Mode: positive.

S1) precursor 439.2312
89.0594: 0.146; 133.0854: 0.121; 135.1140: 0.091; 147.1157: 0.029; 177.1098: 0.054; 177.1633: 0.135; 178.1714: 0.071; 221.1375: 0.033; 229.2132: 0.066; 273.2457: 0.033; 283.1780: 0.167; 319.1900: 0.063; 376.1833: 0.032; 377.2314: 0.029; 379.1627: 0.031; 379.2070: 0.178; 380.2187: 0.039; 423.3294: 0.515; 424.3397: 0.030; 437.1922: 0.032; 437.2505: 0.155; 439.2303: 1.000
Likely formula C21H36O8 ([M+Na]+, ion C21H36NaO8+). Observed at 6.0 min.

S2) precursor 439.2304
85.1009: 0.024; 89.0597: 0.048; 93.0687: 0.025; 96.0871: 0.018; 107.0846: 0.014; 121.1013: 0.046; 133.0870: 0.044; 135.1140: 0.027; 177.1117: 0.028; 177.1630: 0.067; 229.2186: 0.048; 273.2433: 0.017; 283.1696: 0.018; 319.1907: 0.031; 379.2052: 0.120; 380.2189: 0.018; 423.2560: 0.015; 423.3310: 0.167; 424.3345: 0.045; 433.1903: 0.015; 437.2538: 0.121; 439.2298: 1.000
Ion formula probably C21H36NaO8+. A better scan would help confirm this. Observed at 6.0 min.

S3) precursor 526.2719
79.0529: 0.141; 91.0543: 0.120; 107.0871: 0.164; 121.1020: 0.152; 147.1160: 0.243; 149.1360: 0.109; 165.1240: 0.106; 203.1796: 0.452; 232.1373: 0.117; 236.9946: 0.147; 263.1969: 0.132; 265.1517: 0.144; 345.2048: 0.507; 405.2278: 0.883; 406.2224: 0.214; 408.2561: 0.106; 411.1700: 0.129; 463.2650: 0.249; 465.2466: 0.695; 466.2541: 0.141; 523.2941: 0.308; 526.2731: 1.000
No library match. No formula scored well. Low-mass fragments fit 147.1160 C11H15+, 91.0543 C7H7+. Observed at 5.9 min.

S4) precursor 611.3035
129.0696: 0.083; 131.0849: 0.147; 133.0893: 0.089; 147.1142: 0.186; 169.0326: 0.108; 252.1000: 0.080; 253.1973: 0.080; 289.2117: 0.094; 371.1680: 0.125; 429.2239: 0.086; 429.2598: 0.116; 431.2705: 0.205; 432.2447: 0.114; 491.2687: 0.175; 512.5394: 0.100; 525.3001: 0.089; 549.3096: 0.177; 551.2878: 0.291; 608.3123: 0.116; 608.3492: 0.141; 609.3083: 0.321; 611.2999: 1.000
Ion formula probably C29H48NaO12+. A better scan would help confirm this. Observed at 5.9 min.

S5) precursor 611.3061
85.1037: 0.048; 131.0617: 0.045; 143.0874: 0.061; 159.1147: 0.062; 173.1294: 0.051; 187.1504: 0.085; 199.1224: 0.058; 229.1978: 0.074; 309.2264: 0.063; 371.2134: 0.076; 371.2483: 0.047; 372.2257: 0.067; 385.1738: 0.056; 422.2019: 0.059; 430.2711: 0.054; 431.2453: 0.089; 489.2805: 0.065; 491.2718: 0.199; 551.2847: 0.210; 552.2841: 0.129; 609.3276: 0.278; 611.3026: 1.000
Ion formula probably C29H48NaO12+. A better scan would help confirm this. Observed at 6.0 min.

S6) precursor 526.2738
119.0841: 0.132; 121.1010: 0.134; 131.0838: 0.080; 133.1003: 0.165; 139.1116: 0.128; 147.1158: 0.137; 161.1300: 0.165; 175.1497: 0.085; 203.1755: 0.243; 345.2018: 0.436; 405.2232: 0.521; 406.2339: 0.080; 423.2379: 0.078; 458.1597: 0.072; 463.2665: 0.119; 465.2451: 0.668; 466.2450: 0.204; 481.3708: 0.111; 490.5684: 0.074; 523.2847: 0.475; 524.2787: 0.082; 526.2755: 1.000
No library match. No formula scored well. Low-mass fragments fit 147.1158 C11H15+, 133.1003 C10H13+, 121.1010 C9H13+. Observed at 5.9 min.

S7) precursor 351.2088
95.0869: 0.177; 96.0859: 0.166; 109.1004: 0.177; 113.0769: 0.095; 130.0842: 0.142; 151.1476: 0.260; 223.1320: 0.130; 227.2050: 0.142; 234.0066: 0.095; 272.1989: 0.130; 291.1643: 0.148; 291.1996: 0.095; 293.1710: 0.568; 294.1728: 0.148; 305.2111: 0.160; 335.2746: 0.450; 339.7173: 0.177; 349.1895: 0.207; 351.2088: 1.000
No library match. No formula scored well. Low-mass fragments fit 151.1476 C11H19+, 109.1004 C8H13+. Observed at 5.8 min.

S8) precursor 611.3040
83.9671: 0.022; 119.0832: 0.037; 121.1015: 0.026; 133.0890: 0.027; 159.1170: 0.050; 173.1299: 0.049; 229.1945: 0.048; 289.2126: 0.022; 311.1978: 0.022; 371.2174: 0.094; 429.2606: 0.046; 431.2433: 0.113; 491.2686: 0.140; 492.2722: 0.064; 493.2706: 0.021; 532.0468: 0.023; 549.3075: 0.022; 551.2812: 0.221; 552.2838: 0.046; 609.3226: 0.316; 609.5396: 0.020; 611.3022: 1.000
Ion formula probably C29H48NaO12+. A better scan would help confirm this. Observed at 6.0 min.

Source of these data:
Organism or sample type: Homo sapiens
Mass spectrometer: maXis
Study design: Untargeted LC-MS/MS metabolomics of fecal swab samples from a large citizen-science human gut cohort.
Material: feces
Extract: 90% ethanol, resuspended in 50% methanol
Clinical group: unhealthy (not otherwise specified)
Title: AmericanGut3K dataset
